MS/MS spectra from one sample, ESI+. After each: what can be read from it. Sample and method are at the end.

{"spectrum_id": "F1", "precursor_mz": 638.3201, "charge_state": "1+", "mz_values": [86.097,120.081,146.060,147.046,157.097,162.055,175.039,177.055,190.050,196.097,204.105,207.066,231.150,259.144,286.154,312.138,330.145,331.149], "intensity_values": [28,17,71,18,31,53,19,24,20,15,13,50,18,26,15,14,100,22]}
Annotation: Fragments with one fitting formula: 120.081 C8H10N+, 86.097 C5H12N+. RT 3.0 min.

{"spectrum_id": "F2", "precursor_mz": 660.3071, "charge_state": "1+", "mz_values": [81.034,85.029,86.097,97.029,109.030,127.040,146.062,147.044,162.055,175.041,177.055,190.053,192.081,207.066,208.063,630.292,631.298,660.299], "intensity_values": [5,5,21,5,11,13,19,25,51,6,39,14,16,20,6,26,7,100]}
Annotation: Fragments with one fitting formula: 97.029 C5H5O2+, 86.097 C5H12N+, 85.029 C4H5O2+, 81.034 C5H5O+. RT 3.0 min.

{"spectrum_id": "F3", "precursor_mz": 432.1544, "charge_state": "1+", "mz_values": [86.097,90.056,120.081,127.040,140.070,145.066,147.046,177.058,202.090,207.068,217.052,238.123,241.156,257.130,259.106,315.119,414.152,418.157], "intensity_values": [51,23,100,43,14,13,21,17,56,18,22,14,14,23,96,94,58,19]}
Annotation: Fragments with one fitting formula: 120.081 C8H10N+, 90.056 C3H8NO2+, 86.097 C5H12N+. RT 3.1 min.

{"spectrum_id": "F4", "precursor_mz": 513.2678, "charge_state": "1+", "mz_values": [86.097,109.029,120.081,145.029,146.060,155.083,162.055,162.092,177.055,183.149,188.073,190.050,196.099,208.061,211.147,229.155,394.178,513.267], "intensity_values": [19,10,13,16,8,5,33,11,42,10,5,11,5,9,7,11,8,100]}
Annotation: Fragments with one fitting formula: 120.081 C8H10N+, 109.029 C6H5O2+, 86.097 C5H12N+. RT 3.1 min.

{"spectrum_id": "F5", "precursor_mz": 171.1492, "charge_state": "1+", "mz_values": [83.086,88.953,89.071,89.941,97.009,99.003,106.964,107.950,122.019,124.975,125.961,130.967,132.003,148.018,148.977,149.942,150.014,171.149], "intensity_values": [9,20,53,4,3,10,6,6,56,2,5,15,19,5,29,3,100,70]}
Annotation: Tentative composition C9H19N2O+. The call may need more than this one scan. Much of the strong signal is not assigned to this ion. RT 3.1 min.

{"spectrum_id": "F6", "precursor_mz": 584.3065, "charge_state": "1+", "mz_values": [86.096,109.029,120.082,136.077,145.029,147.046,162.057,177.057,179.073,202.088,204.104,207.067,296.141,395.214,497.281,554.295,555.300,584.306], "intensity_values": [12,3,7,2,2,5,5,7,2,2,2,4,6,5,6,40,15,100], "ann": ["C5H12N+","C6H5O2+","","","C9H5O2+","","","C13H7N+•","","","","","C19H20O3+•","","","C28H44NO10+ (CH2O lost)","","precursor"]}
Annotation: Tentative composition C29H46NO11+. Another ion of the same compound would help confirm this. RT 3.1 min.

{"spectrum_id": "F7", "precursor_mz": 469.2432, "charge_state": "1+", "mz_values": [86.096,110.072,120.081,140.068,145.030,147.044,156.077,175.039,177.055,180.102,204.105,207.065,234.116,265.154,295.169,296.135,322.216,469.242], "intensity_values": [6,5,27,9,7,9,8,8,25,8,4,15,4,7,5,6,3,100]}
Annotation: Fragments with one fitting formula: 120.081 C8H10N+, 86.096 C5H12N+. RT 3.1 min.

{"spectrum_id": "F8", "precursor_mz": 604.3923, "charge_state": "1+", "mz_values": [85.029,86.097,117.091,118.096,120.082,127.040,146.062,147.046,159.094,162.056,175.133,177.057,194.047,233.175,251.185,425.310,426.324,447.355], "intensity_values": [6,12,100,8,9,6,8,9,8,15,41,8,5,21,10,26,7,7], "ann": ["C4H5O2+","","C6H13O2+","","","","","","","C9H8NO2+","C9H19O3+","","","C12H25O4+","C12H27O5+","C21H45O8+ (C6H13NO5 lost)","",""]}
Annotation: Ion C27H58NO13+, likely [M+NH4]+ of C27H54O13; structure open. RT 3.1 min.

{"spectrum_id": "F9", "precursor_mz": 518.2621, "charge_state": "1+", "mz_values": [86.097,102.055,141.066,147.046,159.078,159.094,160.078,162.055,177.055,187.071,202.060,202.086,203.090,219.113,220.116,300.160,332.196,333.200], "intensity_values": [57,3,11,4,16,12,19,8,5,23,4,100,16,64,9,6,24,6], "ann": ["C5H12N+","","C6H9N2O2+","","C9H9N3+•","","","C9H8NO2+","C10H9O3+","C7H11N2O4+","","C12H12NO2+","","C12H15N2O2+","","C18H22NO3+","C18H26N3O3+ (C7H10N2O4 lost)",""]}
Annotation: Tentative composition C25H36N5O7+. RT 3.1 min.

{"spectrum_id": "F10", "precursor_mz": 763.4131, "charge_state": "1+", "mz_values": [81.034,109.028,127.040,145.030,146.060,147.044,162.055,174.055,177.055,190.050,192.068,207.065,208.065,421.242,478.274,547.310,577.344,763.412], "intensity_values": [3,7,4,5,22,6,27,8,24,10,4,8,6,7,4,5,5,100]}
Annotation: Fragments with one fitting formula: 81.034 C5H5O+. RT 3.1 min.

{"spectrum_id": "F11", "precursor_mz": 342.2070, "charge_state": "1+", "mz_values": [86.096,105.033,119.086,120.089,132.102,133.065,155.086,168.093,169.100,183.080,183.117,184.084,184.120,193.101,196.088,211.112,212.115,296.200], "intensity_values": [17,9,26,3,3,4,9,16,3,41,29,6,6,4,5,100,19,6], "ann": ["C5H12N+","C7H5O+","C9H11+","","","","C12H11+ (C9H17NO3 lost)","C13H12+•","","C13H11O+ (C8H17NO2 lost)","C14H15+ (C7H13NO3 lost)","","","C15H13+ (C6H15NO3 lost)","","C15H15O+ (C6H13NO2 lost)","","C20H26NO+ (CH2O2 lost)"]}
Annotation: Tentative composition C21H28NO3+. RT 3.1 min.

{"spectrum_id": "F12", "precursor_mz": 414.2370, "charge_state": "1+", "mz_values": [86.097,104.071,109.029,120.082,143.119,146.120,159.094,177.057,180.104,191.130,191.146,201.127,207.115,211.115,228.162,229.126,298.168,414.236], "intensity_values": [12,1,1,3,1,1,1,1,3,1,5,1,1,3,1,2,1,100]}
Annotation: Tentative composition C21H33N3NaO4+. Another ion of the same compound would help confirm this. RT 3.1 min.

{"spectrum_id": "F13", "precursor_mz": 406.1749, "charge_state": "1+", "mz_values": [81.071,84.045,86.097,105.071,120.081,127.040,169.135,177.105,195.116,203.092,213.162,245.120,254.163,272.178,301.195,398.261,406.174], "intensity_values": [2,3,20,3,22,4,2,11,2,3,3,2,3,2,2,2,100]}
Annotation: Fragments with one fitting formula: 127.040 C6H7O3+, 120.081 C8H10N+, 86.097 C5H12N+, 84.045 C4H6NO+, 81.071 C6H9+. RT 3.1 min.

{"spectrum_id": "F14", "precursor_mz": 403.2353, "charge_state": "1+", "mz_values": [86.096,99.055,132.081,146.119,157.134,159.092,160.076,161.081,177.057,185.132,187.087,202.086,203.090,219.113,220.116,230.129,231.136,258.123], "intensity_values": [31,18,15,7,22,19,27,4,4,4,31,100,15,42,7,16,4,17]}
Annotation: Fragments with one fitting formula: 159.092 C10H11N2+, 132.081 C9H10N+, 99.055 C4H7N2O+, 86.096 C5H12N+. RT 3.1 min.

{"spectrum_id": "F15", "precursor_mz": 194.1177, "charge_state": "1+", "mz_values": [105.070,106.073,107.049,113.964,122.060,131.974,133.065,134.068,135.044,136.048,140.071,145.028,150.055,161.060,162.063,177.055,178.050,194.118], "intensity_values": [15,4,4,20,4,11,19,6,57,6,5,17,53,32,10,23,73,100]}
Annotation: Tentative composition C11H16NO2+. RT 3.1 min.

{"spectrum_id": "F16", "precursor_mz": 394.2231, "charge_state": "1+", "mz_values": [86.096,105.034,119.085,132.102,167.073,171.117,173.060,189.127,199.075,199.111,217.122,227.107,235.133,245.117,246.124,263.128,281.138,376.213], "intensity_values": [100,16,15,37,15,17,14,19,25,39,38,57,24,84,16,40,14,14], "ann": ["C5H12N+","C7H5O+","C9H11+","C6H14NO2+","C12H9N+•","C13H15+","C11H9O2+","C13H17O+","C13H11O2+ (C8H21NO4 lost)","C14H15O+ (C7H17NO5 lost)","C14H17O2+ (C7H15NO4 lost)","","C14H19O3+ (C7H13NO3 lost)","C15H17O3+ (C6H15NO3 lost)","C15H18O3+•","C15H19O4+ (C6H13NO2 lost)","C15H21O5+ (C6H11NO lost)","C21H30NO5+ (H2O lost)"]}
Annotation: Ion C21H32NO6+, likely [M+H]+ of C21H31NO6; structure open. RT 3.1 min.

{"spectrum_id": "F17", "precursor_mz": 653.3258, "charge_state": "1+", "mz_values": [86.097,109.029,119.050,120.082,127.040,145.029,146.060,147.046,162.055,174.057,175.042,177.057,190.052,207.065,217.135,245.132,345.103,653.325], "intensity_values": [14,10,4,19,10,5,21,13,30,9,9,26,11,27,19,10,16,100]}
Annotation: Fragments with one fitting formula: 109.029 C6H5O2+, 86.097 C5H12N+. RT 3.2 min.

{"spectrum_id": "F18", "precursor_mz": 411.1916, "charge_state": "1+", "mz_values": [89.107,117.034,145.028,146.032,147.044,148.047,177.055,178.058,218.118,235.144,236.148,248.128,265.154,266.158,411.189], "intensity_values": [3,3,24,3,37,5,100,13,7,29,5,3,23,4,2], "ann": ["","","C9H5O2+","","C9H7O2+ coumaroyl acylium","","C10H9O3+ feruloyl acylium","","C13H16NO2+ (C10H11NO3 lost)","C13H19N2O2+ (C10H8O3 lost)","","","C14H21N2O3+ (C9H6O2 lost)","","precursor"]}
Annotation: [M+H]+ of C23H26N2O5, probably COc1cc(C=CC(=O)NCCCCNC(=O)C=Cc2ccc(O)cc2)ccc1O. Likely class: Cinnamic acids and derivatives. RT 3.2 min.
Candidates for C23H26N2O5 [M+H]+, with the chance of each: COc1cc(C=CC(=O)NCCCCNC(=O)C=Cc2ccc(O)cc2)ccc1O: 71%; Coumaroyl feruloylputrescine, COc1cc(C=CC(=O)N(CCCCN)C(=O)C=Cc2ccc(O)cc2)ccc1O: 4%; none of these: 25%

{"spectrum_id": "F19", "precursor_mz": 366.1817, "charge_state": "1+", "mz_values": [120.081,121.084,130.065,132.081,144.081,159.092,160.076,161.079,170.060,175.087,202.086,203.090,219.113,220.116,306.159,349.155,366.181], "intensity_values": [47,4,3,6,3,13,23,2,4,8,100,16,53,8,3,2,9], "ann": ["C8H10N+","","","C9H10N+","","C10H11N2+","C10H10NO+","","","C10H11N2O+ (C11H13NO2 lost)","C12H12NO2+ (C9H12N2O lost)","","C12H15N2O2+ (C9H9NO lost)","","","","precursor"]}
Annotation: [M+H]+ of C21H23N3O3; probably COC(=O)C(Cc1c[nH]c2ccccc12)NC(=O)C(N)Cc1ccccc1 or a near isomer. Likely class: Carboxylic acids and derivatives. RT 3.2 min.
Candidates for C21H23N3O3 [M+H]+, with the chance of each: COC(=O)C(Cc1c[nH]c2ccccc12)NC(=O)C(N)Cc1ccccc1: 75%; none of these: 25%

{"spectrum_id": "F20", "precursor_mz": 388.1638, "charge_state": "1+", "mz_values": [84.081,86.096,87.100,104.054,120.082,128.108,129.103,146.118,172.118,177.056,202.111,217.137,224.072,225.127,245.136,259.204,297.112,388.163], "intensity_values": [1,22,1,2,1,1,1,7,2,1,1,5,1,2,2,1,2,100], "ann": ["","C5H12N+","","","","","C6H13N2O+","C7H16NO2+","","","","","","C16H17O+ (C5H6N3NaO2 lost)","","","","precursor"]}
Annotation: [M+Na]+ of C21H23N3O3; probably COC(=O)C(Cc1c[nH]c2ccccc12)NC(=O)C(N)Cc1ccccc1 or a near isomer. Likely class: Carboxylic acids and derivatives. Another ion of the same compound would help confirm this. RT 3.2 min.

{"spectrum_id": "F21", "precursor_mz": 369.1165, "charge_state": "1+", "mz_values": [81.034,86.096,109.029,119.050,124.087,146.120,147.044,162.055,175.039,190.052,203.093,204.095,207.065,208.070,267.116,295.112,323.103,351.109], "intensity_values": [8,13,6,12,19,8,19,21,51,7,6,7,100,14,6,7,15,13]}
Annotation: Neutral losses: C6H10O5 to 207.065. Fragments with one fitting formula: 109.029 C6H5O2+, 86.096 C5H12N+, 81.034 C5H5O+. RT 3.2 min.

{"spectrum_id": "F22", "precursor_mz": 449.2768, "charge_state": "1+", "mz_values": [86.096,120.081,121.084,127.040,129.104,146.118,157.099,160.078,177.102,202.086,203.121,205.100,219.113,259.144,293.185,294.194,304.165,321.171], "intensity_values": [15,100,9,3,3,23,5,3,7,15,4,2,7,5,13,3,7,2], "ann": ["C5H12N+","C8H10N+","","","","C7H16NO2+","","","C10H13N2O+","C12H12NO2+","","","C12H15N2O2+","C15H19N2O2+ (C8H18N2O3 lost)","C16H25N2O3+ (C7H12N2O2 lost)","","C16H22N3O3+ (C7H15NO2 lost)",""]}
Annotation: Tentative composition C23H37N4O5+. RT 3.2 min.

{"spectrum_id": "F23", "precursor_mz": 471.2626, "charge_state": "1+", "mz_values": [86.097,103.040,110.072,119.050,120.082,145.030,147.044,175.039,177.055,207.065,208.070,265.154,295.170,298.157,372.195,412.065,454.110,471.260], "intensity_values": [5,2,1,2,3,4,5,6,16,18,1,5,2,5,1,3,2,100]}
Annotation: Fragments with one fitting formula: 103.040 C4H7O3+, 86.097 C5H12N+. RT 3.2 min.

{"spectrum_id": "F24", "precursor_mz": 568.2858, "charge_state": "1+", "mz_values": [86.097,100.076,112.112,120.082,127.087,142.088,166.088,169.134,197.129,213.160,214.163,241.155,242.158,255.171,279.174,305.184,375.220,406.234], "intensity_values": [22,5,14,4,5,4,4,28,10,100,12,53,8,5,4,5,4,12], "ann": ["C5H12N+","C5H10NO+","C7H14N+","","C6H11N2O+","","","C9H17N2O+","C10H17N2O2+","C11H21N2O2+","","C12H21N2O3+","","C13H23N2O3+","C20H23O+","C17H25N2O3+","","C21H32N3O5+ (C6H10O5 lost)"]}
Annotation: Tentative composition C27H42N3O10+. RT 3.2 min.

{"spectrum_id": "F25", "precursor_mz": 709.1947, "charge_state": "1+", "mz_values": [109.030,145.029,146.060,147.046,162.055,167.032,177.055,178.060,181.052,190.052,199.036,207.066,209.045,259.057,329.084,403.100,404.111,709.195], "intensity_values": [5,9,6,5,16,17,40,5,5,5,21,8,5,7,16,23,5,100], "ann": ["","C9H5O2+","","","","C6H8NaO4+","C10H9O3+","","","","C10H8NaO3+","C11H11O4+","C10H9O5+","C12H12NaO5+","C12H18NaO9+","C18H20NaO9+","C20H20O9+•","precursor"]}
Annotation: Tentatively COc1cc(C=CC(=O)OC2C(O)C(CO)OC2(COC(C)=O)OC2OC(COC(C)=O)C(O)C(OC(C)=O)C2OC(C)=O)ccc1O or a related isomer (C30H38O18, [M+Na]+). Likely class: Carboxylic acids and derivatives. RT 3.2 min.

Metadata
Source: Zea mays
Instrument: Q-Exactive
Preparation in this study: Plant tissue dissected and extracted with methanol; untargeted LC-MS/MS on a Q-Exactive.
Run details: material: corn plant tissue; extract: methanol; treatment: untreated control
Title: Corn-Bacillus Interaction V
